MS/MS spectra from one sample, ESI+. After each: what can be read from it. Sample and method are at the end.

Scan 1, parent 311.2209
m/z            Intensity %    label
133.1020       5              C10H13+
189.1139       7              C9H17O4+
195.1429       5
197.1195       8
247.2056       8              C17H27O+ (loss of CH2O2 + H2O)
275.2020       12             C18H27O2+ (loss of 2 H2O)
276.2029       6
277.2187       6
292.1928       6
293.2100       100            C18H29O3+ (loss of H2O)
294.2150       29
295.2323       12
309.2153       4
311.2168       12
Likely formula C18H30O4 ([M+H]+, ion C18H31O4+). It comes off at 5.5 min.
Possible structures for C18H30O4 [M+H]+ (probability): 0.06 Plymuthipyranone B, CCCCCCCCCC1CC(=O)C(=C(O)CCC)C(=O)O1 | 0.04 3-(1-hydroxyoctylidene)-6-pentyloxane-2,4-dione, CCCCCCCC(O)=C1C(=O)CC(CCCCC)OC1=O | 0.90 something else

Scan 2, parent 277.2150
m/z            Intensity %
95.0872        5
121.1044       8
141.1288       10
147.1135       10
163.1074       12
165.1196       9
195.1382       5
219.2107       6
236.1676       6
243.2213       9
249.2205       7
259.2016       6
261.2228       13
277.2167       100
Ion formula probably C18H29O2+. It comes off at 5.3 min.

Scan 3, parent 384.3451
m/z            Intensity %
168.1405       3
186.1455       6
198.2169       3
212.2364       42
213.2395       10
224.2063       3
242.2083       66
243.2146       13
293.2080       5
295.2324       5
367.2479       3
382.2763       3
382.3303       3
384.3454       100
Ion formula probably C23H46NO3+. A better scan would help confirm this. It comes off at 5.1 min.

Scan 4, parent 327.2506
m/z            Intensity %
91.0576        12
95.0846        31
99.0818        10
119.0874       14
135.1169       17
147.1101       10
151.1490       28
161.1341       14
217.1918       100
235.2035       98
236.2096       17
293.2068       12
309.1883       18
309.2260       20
Ion formula probably C19H35O4+. It comes off at 5.2 min.

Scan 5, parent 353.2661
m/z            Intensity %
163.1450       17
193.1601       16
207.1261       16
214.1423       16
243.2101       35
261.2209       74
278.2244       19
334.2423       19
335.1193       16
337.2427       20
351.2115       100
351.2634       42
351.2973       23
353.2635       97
Unknown. It comes off at 5.4 min.

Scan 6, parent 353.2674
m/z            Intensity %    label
95.0841        14             C7H11+
105.0701       7              C8H9+
121.1015       13             C9H13+
135.1183       10             C10H15+
149.1312       11             C11H17+
177.1642       11             C13H21+
233.2261       12             C17H29+
243.2083       25             C18H27+
261.2201       100            C18H29O+ (loss of C3H8O3)
262.2236       25
335.2613       17             C21H35O3+ (loss of H2O)
336.2653       8
351.2155       8
353.2646       75             C21H37O4+ (precursor)
Tentatively the lipid MG 18:3 (C21H36O4, [M+H]+). It comes off at 5.5 min.

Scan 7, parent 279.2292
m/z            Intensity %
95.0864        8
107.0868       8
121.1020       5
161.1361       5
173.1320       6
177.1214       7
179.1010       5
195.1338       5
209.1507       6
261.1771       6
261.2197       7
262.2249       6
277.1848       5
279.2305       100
Ion formula probably C18H31O2+. A better scan would help confirm this. It comes off at 5.1 min.

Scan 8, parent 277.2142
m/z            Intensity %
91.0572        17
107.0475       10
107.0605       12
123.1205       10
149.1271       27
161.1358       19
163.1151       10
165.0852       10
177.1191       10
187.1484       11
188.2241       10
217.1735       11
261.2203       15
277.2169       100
Ion formula probably C18H29O2+. A better scan would help confirm this. It comes off at 5.5 min.

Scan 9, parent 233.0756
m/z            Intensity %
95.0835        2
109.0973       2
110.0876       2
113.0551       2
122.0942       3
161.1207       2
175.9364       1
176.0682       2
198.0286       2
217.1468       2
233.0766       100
Ion formula probably C11H14NaO4+. Another ion of the same compound would help confirm this. It comes off at 5.2 min.

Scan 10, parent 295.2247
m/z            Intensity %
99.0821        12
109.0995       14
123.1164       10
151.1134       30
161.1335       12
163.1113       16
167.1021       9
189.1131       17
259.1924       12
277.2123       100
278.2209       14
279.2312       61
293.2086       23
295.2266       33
Ion formula C18H31O3+; adduct and structure open. It comes off at 5.1 min.

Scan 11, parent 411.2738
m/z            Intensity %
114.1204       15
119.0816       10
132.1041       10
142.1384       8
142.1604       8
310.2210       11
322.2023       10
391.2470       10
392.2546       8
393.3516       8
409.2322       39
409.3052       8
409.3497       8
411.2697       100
By mass alone: 142.1604 C9H20N+. It comes off at 5.2 min.

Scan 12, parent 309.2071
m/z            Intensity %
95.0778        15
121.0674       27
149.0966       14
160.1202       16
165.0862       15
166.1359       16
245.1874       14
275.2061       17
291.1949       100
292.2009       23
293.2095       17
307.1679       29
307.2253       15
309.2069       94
Ion formula probably C18H29O4+. A better scan would help confirm this. It comes off at 5.2 min.

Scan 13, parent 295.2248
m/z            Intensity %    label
95.0853        16             C7H11+
99.0819        11             C6H11O+
119.0845       14             C9H11+
137.0961       10             C9H13O+
149.1378       14
151.1096       15
171.0923       11
189.1150       37
241.1868       13
277.2128       100            C18H29O2+ (loss of H2O)
278.1945       11
279.2097       16
293.2073       21
295.2238       40             C18H31O3+ (precursor)
Ion formula probably C18H31O3+. It comes off at 5.4 min.

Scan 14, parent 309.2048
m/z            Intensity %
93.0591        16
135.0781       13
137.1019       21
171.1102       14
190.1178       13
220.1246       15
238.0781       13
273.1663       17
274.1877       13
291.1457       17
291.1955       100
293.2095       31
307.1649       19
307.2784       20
Ion formula probably C18H29O4+. Some main peaks are unassigned, so the spectrum may be mixed. It comes off at 5.3 min.

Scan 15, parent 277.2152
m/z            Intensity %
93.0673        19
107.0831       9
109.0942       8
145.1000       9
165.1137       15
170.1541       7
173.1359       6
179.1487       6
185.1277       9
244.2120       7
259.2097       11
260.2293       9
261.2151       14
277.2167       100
Ion formula probably C18H29O2+. It comes off at 5.3 min.

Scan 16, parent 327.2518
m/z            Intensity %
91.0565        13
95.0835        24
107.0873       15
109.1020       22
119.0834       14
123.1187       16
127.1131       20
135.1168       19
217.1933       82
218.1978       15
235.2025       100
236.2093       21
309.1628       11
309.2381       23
Ion formula probably C19H35O4+. This spectrum alone may not be enough to confirm it. Some main peaks are unassigned, so the spectrum may be mixed. It comes off at 5.2 min.

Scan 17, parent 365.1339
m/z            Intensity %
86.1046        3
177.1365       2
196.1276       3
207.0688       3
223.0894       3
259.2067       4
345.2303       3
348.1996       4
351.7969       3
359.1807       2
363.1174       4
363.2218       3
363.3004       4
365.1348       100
Ion formula C20H22NaO5+; adduct and structure open. Another ion of the same compound would help confirm this. It comes off at 5.5 min.

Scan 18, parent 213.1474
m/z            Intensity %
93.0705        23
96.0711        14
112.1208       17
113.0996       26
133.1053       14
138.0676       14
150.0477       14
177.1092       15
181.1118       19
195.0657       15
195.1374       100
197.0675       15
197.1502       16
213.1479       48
Ion formula probably C12H21O3+. It comes off at 5.3 min.

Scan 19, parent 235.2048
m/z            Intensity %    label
85.0318        4
95.0857        6              C7H11+
97.0912        5
127.1002       4
128.0863       5
133.1024       4              C10H13+
135.1172       4              C10H15+
137.0986       4
151.1138       3
166.1196       3
217.1968       44             C16H25+ (loss of H2O)
217.9594       3
233.0867       5
235.2027       100
Ion formula probably C16H27O+. It comes off at 5.5 min.
Possible structures for C16H26O [M+H]+ (probability): 0.14 7-tert-butyl-1-ethenyl-2-oxadispiro[2.0.54.23]undecane, C=CC1OC12CCC21CCC(C(C)(C)C)CC1 | 0.07 C=C1CC2(C)OC3(CC2C(C)C)C(C)CCC13 | 0.04 C=C1C2CC(CC2C2CCCC(O)C2)C1(C)C | 0.75 something else

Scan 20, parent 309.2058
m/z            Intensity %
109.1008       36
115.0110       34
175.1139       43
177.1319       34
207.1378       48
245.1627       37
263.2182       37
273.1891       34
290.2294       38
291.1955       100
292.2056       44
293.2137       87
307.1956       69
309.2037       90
Ion formula probably C18H29O4+. Some main peaks are unassigned, so the spectrum may be mixed. It comes off at 5.3 min.

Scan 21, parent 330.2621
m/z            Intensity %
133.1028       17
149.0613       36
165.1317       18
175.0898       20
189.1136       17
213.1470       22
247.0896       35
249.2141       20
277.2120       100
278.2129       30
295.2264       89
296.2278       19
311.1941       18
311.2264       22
Ion formula probably C18H36NO4+. Some main peaks are unassigned, so the spectrum may be mixed. It comes off at 5.3 min.

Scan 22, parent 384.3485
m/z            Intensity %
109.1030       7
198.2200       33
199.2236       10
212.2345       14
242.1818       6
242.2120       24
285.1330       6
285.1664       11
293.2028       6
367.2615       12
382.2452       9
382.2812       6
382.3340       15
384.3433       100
Tentative formulas, best first: C23H46NO3+, score 0.33. By mass alone: 109.1030 C8H13+. It comes off at 5.1 min.

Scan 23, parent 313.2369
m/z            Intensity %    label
95.0867        14             C7H11+
105.0339       14             C7H5O+
113.0928       10
123.1152       15             C9H15+
139.1132       17             C9H15O+
149.0590       100            C9H9O2+
165.1268       46             C11H17O+
183.1384       29             C11H19O2+
185.1158       27             C10H17O3+
277.2164       59             C18H29O2+ (loss of 2 H2O)
278.2075       15
279.2283       14
295.2257       31             C18H31O3+ (loss of H2O)
296.2209       14
Ion formula probably C18H33O4+. It comes off at 5.1 min.

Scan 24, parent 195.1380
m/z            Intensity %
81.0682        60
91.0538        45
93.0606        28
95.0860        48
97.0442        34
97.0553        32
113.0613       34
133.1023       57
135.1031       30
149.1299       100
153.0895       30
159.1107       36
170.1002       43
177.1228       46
By mass alone: 113.0613 C6H9O2+, 95.0860 C7H11+. It comes off at 5.3 min.

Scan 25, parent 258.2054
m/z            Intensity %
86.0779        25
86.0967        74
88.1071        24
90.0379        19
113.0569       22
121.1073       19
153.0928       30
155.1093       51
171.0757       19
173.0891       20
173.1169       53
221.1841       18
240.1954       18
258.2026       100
Neutral losses: H2O to 240.1954. By mass alone: 86.0967 C5H12N+. Commonly read as 86.0967 (leucine or isoleucine immonium), though other structures fit. It comes off at 5.3 min.

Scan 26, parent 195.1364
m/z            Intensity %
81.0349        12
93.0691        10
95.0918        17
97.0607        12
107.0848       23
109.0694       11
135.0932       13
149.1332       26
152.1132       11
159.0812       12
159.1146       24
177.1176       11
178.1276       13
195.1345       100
Neutral losses: 2 H2O to 159.1146. By mass alone: 149.1332 C11H17+. It comes off at 5.3 min.

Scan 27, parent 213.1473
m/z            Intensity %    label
93.0648        13
95.0842        27             C7H11+
100.0900       16
107.0701       14             C4H11O3+
113.0660       17
135.1193       14
148.9822       13
149.1337       56             C11H17+ (loss of CH2O2 + H2O)
150.0633       13
159.1134       20
160.1201       19
177.1336       14
195.1376       100            C12H19O2+ (loss of H2O)
196.0896       17
Likely formula C12H20O3 ([M+H]+, ion C12H21O3+). It comes off at 5.3 min.

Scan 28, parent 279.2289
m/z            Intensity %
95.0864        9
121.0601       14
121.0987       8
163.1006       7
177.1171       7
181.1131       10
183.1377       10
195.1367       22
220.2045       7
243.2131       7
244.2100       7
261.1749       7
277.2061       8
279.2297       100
Ion formula probably C18H31O2+. A better scan would help confirm this. It comes off at 5.1 min.

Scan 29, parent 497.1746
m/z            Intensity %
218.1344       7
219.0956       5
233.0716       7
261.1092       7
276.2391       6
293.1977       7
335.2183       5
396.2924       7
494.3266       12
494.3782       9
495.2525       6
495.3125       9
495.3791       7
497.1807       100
Ion formula probably C25H30NaO9+. A better scan would help confirm this. It comes off at 5.1 min.

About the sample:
Source given for the study: environmental samples
Instrument: maXis
Method: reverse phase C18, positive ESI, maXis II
Treatment: cadaver decomposition
Setting: semi-arid steppe facility
Material: soil swab near human cadaver
Title: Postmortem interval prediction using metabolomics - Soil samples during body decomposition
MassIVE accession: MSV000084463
